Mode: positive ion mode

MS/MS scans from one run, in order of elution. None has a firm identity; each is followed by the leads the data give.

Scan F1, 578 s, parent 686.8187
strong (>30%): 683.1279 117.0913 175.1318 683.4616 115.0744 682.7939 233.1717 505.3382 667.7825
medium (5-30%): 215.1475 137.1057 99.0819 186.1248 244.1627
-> Unassigned.

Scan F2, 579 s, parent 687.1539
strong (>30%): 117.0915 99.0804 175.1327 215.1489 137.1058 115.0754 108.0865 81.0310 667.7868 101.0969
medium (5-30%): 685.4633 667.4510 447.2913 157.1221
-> Low-mass fragments fit 157.1221 C9H17O2+, 115.0754 C6H11O2+, 99.0804 C6H11O+.

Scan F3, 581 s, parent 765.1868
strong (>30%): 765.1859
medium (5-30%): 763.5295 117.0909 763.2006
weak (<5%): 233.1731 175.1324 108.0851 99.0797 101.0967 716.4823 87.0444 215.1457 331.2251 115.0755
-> Best ion formula, uncertain: C32H38NaO20+. A better scan would help confirm this.

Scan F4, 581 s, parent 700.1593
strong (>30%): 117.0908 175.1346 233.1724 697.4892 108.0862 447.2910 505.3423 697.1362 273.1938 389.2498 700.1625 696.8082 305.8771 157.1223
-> Low-mass fragments fit 157.1223 C9H17O2+, 117.0908 C6H13O2+.

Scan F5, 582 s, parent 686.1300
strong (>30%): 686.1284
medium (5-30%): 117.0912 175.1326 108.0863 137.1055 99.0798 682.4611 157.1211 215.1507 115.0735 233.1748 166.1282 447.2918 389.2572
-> Low-mass fragments fit 99.0798 C6H11O+.

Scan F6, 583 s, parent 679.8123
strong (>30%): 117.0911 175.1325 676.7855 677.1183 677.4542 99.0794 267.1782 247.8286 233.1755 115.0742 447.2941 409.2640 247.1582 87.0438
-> Low-mass fragments fit 117.0911 C6H13O2+, 87.0438 C4H7O2+.

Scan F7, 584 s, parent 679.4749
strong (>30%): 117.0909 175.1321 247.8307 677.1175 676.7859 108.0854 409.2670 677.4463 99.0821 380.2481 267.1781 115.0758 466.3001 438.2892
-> Low-mass fragments fit 117.0909 C6H13O2+.

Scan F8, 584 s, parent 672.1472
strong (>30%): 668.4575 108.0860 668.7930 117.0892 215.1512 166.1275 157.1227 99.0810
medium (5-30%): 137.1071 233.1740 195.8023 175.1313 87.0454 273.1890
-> Low-mass fragments fit 137.1071 C8H13N2+.

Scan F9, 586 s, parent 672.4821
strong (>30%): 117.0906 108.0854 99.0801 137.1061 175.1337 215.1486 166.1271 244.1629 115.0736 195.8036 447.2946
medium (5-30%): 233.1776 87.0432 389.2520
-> Low-mass fragments fit 117.0906 C6H13O2+, 99.0801 C6H11O+.

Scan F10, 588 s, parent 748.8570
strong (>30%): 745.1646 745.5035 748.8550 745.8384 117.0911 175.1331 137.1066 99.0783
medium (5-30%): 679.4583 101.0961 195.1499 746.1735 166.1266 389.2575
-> Low-mass fragments fit 137.1066 C8H13N2+, 117.0911 C6H13O2+, 101.0961 C6H13O+.

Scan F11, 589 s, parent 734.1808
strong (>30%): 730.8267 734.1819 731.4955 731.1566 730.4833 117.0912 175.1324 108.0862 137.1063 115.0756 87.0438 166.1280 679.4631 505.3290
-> Low-mass fragments fit 117.0912 C6H13O2+, 87.0438 C4H7O2+.

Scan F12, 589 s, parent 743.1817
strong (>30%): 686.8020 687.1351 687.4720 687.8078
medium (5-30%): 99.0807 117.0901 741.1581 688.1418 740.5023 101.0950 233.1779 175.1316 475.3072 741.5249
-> Low-mass fragments fit 99.0807 C6H11O+.

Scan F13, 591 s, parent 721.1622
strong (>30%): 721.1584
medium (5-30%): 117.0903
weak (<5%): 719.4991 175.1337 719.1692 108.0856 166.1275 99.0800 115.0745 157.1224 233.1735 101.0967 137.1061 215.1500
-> Low-mass fragments fit 117.0903 C6H13O2+, 99.0800 C6H11O+.

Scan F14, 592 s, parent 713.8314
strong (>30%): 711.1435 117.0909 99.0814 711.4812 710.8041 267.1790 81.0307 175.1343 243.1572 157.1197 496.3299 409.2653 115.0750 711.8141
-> Low-mass fragments fit 117.0909 C6H13O2+, 115.0750 C6H11O2+.

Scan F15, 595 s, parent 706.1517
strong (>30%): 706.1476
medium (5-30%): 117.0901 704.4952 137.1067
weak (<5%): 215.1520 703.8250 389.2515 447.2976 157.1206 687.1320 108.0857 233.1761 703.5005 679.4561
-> Low-mass fragments fit 137.1067 C8H13N2+.
